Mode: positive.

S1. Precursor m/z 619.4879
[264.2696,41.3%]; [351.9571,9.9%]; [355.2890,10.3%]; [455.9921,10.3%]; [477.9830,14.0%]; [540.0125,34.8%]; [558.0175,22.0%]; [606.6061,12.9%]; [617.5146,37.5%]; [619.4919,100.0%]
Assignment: Tentative composition C36H68NaO6+. A better scan would help confirm this. Some main peaks are unassigned, so the spectrum may be mixed. It comes off at 12.8 min.

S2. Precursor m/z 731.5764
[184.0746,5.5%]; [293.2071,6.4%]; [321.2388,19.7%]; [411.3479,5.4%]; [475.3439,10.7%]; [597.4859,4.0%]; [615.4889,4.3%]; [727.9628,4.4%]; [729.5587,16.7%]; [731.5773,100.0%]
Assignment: Tentative composition C43H80NaO7+. It comes off at 12.8 min.

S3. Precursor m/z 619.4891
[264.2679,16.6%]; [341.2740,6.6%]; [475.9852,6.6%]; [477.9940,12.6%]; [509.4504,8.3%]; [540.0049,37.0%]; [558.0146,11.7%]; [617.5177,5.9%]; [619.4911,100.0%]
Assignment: Ion formula C36H68NaO6+; adduct and structure open. A better scan would help confirm this. It comes off at 12.9 min.

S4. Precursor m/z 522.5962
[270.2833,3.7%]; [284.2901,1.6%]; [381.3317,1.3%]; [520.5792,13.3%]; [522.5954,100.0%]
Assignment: Ion formula C36H76N+; adduct and structure open. It comes off at 13.0 min.

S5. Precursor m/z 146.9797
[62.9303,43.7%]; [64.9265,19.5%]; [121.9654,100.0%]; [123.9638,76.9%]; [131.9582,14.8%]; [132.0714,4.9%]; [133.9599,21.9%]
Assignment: Likely inorganic or metal-containing ion. Estimated probability 0.80. It comes off at 13.1 min.

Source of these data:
Source given for the study: food metagenome
Instrument: maXis
Extract: ethanol-water (19:1)
Food category: food_source_plant
Method: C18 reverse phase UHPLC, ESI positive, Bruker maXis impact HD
Setting: solid material, frozen
Material: Cake_or_cupcake_NS_as_to_type
Data set: GFOP - Food - Beverage - Data set 1
Repository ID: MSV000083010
